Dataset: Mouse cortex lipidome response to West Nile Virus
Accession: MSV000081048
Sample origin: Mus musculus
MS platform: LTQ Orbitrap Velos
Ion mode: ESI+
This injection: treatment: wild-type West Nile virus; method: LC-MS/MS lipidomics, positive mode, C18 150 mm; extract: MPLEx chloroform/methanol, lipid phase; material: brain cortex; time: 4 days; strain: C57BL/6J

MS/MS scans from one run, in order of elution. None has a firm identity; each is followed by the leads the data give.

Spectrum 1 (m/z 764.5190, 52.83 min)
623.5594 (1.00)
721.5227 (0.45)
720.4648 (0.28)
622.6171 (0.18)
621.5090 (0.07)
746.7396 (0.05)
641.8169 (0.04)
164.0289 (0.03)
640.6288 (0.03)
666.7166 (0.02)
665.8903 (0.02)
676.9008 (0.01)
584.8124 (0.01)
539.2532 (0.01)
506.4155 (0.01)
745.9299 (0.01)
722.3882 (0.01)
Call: Ion formula probably C43H75NO8P+. A better scan would help confirm this.

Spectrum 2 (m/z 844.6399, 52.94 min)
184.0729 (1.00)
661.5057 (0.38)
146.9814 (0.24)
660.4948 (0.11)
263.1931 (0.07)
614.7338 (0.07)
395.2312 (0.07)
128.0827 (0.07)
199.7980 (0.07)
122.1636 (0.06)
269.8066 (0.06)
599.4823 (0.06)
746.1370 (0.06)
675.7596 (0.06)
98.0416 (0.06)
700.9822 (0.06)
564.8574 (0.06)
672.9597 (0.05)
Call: Ion formula probably C47H91NO9P+.
Fragment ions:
  m/z 660.4948 C36H71NO7P+
  m/z 184.0729 C5H15NO4P+

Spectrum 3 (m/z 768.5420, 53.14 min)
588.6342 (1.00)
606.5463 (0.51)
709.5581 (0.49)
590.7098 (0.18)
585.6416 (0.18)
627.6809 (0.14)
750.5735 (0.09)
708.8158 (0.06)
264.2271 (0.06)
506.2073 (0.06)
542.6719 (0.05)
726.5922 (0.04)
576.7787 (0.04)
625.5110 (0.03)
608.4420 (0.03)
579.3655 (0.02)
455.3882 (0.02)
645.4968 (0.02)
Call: Ion formula probably C43H77NO8P+. The selected precursor is its M+2 isotope peak.

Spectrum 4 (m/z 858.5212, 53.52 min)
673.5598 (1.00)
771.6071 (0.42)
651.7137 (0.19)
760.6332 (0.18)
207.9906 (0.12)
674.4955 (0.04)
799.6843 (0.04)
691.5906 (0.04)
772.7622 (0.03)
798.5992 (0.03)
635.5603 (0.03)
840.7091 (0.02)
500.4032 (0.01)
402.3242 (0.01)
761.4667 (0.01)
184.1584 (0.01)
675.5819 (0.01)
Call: Ion formula C46H78NNaO10P+; adduct and structure open. A better scan would help confirm this.

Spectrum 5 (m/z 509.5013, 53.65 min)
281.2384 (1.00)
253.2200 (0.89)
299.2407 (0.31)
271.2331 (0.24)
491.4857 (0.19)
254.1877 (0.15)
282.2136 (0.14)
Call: Ion formula C32H65N2O2+; adduct and structure open. A better scan would help confirm this. Much of the strong signal is not assigned to this ion.

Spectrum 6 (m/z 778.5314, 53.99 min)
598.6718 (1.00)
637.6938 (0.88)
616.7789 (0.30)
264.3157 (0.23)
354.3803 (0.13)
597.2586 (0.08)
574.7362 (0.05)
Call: Ion formula C44H77NO8P+; adduct and structure open. A better scan would help confirm this. Much of the strong signal is not assigned to this ion.

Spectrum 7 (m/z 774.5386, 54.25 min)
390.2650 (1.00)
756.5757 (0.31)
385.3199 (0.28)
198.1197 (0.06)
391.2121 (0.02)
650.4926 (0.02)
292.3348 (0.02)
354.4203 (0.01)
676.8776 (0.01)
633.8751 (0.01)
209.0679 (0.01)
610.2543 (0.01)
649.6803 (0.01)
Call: Ion formula probably C45H77NO7P+. A better scan would help confirm this.
Fragment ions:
  m/z 390.2650 C23H36NO4+

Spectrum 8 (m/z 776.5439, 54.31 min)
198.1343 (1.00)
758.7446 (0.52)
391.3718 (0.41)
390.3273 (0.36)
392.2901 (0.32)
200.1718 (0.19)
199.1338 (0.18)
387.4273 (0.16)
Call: Ion formula probably C45H77NO7P+. The selected precursor is its M+2 isotope peak.
